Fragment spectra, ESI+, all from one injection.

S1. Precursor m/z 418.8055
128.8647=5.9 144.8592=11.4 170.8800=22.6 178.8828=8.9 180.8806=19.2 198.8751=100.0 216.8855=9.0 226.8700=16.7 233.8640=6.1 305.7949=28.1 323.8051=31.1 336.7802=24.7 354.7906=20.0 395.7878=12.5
Reads as inorganic or metal-containing ion. Confidence 0.80. It comes off at 10.2 min.

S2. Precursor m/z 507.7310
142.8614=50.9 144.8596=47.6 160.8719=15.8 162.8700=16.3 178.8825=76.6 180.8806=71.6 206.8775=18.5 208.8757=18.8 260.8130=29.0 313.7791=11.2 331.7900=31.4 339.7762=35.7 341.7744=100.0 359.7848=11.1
Reads as inorganic or metal-containing ion. Confidence 0.80. It comes off at 10.0 min.

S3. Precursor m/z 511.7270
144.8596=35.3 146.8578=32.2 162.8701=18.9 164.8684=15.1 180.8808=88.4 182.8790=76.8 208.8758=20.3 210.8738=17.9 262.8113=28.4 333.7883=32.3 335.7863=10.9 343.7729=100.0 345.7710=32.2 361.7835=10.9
Reads as inorganic or metal-containing ion. Confidence 0.80. It comes off at 10.1 min.

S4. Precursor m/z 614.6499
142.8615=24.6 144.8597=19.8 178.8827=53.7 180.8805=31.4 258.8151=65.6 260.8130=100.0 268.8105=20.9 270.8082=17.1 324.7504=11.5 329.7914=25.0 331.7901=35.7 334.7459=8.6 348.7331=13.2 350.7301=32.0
Reads as inorganic or metal-containing ion. Confidence 0.80. It comes off at 10.0 min.

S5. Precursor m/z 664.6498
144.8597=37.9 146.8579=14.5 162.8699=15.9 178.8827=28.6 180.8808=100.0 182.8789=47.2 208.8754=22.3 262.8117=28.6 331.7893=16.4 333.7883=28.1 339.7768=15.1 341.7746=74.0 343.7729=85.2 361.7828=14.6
Reads as inorganic or metal-containing ion. Confidence 0.80. It comes off at 10.0 min.

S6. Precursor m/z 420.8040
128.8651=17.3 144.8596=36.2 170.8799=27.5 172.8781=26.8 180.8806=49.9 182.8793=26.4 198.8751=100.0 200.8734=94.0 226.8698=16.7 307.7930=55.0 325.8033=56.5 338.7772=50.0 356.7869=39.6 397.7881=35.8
Reads as inorganic or metal-containing ion. Confidence 0.80. It comes off at 10.1 min.

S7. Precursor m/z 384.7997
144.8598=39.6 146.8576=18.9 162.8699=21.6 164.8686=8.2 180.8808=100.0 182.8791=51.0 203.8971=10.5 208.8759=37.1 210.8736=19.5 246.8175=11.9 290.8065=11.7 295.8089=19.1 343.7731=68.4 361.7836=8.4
Reads as inorganic or metal-containing ion. Confidence 0.80. It comes off at 10.2 min.

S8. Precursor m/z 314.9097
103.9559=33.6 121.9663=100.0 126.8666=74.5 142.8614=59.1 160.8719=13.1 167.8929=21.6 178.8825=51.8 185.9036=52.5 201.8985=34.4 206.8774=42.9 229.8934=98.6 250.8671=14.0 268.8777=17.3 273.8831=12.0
Reads as inorganic or metal-containing ion. Confidence 0.80. It comes off at 10.0 min.

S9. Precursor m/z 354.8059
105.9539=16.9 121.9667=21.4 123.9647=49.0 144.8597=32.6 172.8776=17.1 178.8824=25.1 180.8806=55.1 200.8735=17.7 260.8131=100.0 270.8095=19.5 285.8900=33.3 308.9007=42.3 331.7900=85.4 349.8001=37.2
Reads as inorganic or metal-containing ion. Confidence 0.80. It comes off at 10.1 min.

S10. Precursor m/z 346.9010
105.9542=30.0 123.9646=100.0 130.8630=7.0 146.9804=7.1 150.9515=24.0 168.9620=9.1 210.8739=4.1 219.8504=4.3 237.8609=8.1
Reads as inorganic or metal-containing ion. Confidence 0.80. It comes off at 10.0 min.

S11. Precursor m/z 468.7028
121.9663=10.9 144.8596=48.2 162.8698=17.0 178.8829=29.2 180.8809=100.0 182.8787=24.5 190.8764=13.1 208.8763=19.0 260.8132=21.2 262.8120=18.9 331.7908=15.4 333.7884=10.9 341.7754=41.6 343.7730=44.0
Reads as inorganic or metal-containing ion. Confidence 0.65. It comes off at 10.1 min.

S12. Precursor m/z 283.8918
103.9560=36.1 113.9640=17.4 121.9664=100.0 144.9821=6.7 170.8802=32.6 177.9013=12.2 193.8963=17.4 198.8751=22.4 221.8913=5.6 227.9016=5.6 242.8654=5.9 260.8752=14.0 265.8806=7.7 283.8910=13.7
Reads as inorganic or metal-containing ion. Confidence 0.80. It comes off at 10.2 min.

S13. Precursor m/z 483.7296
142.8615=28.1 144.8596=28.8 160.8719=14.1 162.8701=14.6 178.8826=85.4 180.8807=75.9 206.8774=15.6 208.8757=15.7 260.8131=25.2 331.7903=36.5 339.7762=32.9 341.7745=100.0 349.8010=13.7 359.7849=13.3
Reads as inorganic or metal-containing ion. Confidence 0.80. It comes off at 10.0 min.

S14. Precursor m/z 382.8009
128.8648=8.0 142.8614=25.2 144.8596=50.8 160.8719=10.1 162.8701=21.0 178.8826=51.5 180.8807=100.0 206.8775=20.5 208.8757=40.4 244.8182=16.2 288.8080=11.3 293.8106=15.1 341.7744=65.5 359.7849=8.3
Reads as inorganic or metal-containing ion. Confidence 0.80. It comes off at 10.0 min.

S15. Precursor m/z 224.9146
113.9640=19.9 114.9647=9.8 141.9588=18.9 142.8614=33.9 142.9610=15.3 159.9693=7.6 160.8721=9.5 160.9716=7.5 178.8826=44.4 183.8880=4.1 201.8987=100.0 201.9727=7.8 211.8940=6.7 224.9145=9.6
Reads as inorganic or metal-containing ion. Confidence 0.80. It comes off at 10.2 min.

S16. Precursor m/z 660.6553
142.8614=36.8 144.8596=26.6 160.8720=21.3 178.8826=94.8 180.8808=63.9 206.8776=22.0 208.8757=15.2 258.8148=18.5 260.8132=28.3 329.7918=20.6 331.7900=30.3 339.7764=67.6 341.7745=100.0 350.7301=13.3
Reads as inorganic or metal-containing ion. Confidence 0.80. It comes off at 10.0 min.

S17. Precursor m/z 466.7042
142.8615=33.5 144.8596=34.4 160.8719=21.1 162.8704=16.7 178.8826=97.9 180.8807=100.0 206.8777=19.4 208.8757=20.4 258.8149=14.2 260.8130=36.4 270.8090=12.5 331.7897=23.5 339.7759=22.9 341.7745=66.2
Reads as inorganic or metal-containing ion. Confidence 0.80. It comes off at 9.9 min.

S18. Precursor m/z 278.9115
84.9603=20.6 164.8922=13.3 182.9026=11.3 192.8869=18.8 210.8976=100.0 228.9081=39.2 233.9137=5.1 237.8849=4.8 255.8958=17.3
Reads as inorganic or metal-containing ion. Confidence 0.80. It comes off at 10.1 min.

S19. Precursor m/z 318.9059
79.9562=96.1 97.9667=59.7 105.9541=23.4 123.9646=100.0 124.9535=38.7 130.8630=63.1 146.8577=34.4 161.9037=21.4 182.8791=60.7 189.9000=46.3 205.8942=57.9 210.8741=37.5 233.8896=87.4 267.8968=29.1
Reads as inorganic or metal-containing ion. Confidence 0.80. It comes off at 10.3 min.

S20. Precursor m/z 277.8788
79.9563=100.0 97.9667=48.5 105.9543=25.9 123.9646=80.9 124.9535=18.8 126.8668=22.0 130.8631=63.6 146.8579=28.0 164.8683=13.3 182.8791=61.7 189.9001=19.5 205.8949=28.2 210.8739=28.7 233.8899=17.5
Reads as inorganic or metal-containing ion. Confidence 0.80. It comes off at 10.0 min.

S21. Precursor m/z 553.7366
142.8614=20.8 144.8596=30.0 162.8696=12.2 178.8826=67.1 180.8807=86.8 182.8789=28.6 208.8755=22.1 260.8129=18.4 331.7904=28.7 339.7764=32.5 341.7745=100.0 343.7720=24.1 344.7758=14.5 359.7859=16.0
Reads as inorganic or metal-containing ion. Confidence 0.80. It comes off at 10.0 min.

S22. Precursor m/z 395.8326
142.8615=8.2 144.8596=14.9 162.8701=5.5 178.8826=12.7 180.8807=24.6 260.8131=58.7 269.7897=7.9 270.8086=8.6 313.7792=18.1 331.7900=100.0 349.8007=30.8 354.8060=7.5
Reads as inorganic or metal-containing ion. Confidence 0.80. It comes off at 10.0 min.

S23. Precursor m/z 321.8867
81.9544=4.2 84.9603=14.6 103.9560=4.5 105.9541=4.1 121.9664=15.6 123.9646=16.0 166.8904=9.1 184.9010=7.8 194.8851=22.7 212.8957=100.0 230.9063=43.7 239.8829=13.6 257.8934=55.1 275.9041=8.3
Reads as inorganic or metal-containing ion. Confidence 0.80. It comes off at 10.1 min.

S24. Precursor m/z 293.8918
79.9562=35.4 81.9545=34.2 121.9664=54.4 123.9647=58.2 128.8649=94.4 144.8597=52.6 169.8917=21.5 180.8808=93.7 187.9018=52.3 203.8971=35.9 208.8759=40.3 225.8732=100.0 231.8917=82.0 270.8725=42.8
Reads as inorganic or metal-containing ion. Confidence 0.80. It comes off at 10.0 min.

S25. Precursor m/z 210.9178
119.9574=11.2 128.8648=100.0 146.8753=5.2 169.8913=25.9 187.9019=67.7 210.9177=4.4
Reads as inorganic or metal-containing ion. Confidence 0.80. It comes off at 10.0 min.

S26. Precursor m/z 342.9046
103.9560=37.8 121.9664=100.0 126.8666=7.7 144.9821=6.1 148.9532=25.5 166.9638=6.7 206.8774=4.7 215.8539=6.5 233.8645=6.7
Reads as inorganic or metal-containing ion. Confidence 0.80. It comes off at 10.0 min.

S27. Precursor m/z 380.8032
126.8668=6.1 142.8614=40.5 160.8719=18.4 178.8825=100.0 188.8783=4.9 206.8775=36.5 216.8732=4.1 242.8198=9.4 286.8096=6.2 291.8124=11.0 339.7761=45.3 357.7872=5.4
Reads as inorganic or metal-containing ion. Confidence 0.80. It comes off at 10.2 min.

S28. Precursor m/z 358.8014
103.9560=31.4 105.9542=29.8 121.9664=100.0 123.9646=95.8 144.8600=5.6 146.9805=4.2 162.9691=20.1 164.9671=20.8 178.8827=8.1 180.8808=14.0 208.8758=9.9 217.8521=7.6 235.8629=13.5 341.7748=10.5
Reads as inorganic or metal-containing ion. Confidence 0.80. It comes off at 10.1 min.

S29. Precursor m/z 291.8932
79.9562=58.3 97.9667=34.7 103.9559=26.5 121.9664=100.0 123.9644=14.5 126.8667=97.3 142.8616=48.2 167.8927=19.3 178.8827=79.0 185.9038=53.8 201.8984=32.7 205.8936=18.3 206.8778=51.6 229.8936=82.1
Reads as inorganic or metal-containing ion. Confidence 0.80. It comes off at 10.0 min.

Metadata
Instrument: Q Exactive
This injection: material: domoic acid standard; run type: standard
Study: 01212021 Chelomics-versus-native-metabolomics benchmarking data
